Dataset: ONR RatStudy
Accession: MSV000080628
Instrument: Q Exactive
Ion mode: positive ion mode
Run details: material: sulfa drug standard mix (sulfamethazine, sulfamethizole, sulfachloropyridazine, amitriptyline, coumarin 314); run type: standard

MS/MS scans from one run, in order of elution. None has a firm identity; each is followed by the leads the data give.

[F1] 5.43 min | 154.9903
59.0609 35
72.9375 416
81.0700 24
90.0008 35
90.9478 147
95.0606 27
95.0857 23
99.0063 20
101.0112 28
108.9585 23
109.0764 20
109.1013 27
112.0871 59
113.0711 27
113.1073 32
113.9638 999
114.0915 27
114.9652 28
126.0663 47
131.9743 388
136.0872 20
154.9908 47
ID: Reads as inorganic or metal-containing ion. (p = 0.80)

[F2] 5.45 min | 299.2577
57.0704 710 C4H9+
67.0546 243 C5H7+
69.0703 450 C5H9+
71.0858 505 C5H11+
81.0701 624 C6H9+
83.0858 509 C6H11+
85.1013 199 C6H13+
89.0599 186
90.9768 512
95.0857 400 C7H11+
97.1013 427 C7H13+
109.1015 460 C8H13+
111.1169 302 C8H15+
121.1015 182 C9H13+
123.1169 330 C9H15+
133.1015 175 C10H13+
141.1277 258 C9H17O+
162.9978 999
245.2271 244 C18H29+ (3 H2O lost)
263.2374 164 C18H31O+ (2 H2O lost)
282.2790 195
299.2573 239 precursor
ID: The ion is C18H35O3+. (p = 1.00)

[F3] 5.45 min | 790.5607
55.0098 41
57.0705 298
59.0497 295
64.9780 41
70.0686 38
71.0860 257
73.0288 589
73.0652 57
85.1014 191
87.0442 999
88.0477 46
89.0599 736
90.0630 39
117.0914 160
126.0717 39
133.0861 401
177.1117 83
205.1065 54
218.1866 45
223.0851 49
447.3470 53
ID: Fragments with one fitting formula: 89.0599 C4H9O2+, 87.0442 C4H7O2+, 85.1014 C6H13+, 73.0288 C3H5O2+, 71.0860 C5H11+, 59.0497 C3H7O+, 57.0705 C4H9+. Possible markers: 89.0599 (polyethylene glycol unit). No confident formula. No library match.
